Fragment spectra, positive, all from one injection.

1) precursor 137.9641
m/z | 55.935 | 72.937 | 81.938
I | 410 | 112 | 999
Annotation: Likely inorganic or metal-containing ion. Confidence 0.80.

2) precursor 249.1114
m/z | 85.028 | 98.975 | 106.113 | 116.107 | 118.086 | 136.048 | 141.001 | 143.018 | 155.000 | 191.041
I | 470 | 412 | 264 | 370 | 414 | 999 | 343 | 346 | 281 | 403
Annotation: Fragments with one fitting formula: 118.086 C5H12NO2+, 116.107 C6H14NO+, 85.028 C4H5O2+.

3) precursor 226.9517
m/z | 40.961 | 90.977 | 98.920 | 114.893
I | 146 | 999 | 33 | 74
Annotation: Likely inorganic or metal-containing ion. Confidence 0.65.

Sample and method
Sample origin: Homo sapiens
Instrument: 6545 Q-TOF LC/MS
Dose: 40 uL injection
Title: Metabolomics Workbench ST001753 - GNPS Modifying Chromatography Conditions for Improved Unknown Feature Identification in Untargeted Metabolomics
Tags: GNPS
Repository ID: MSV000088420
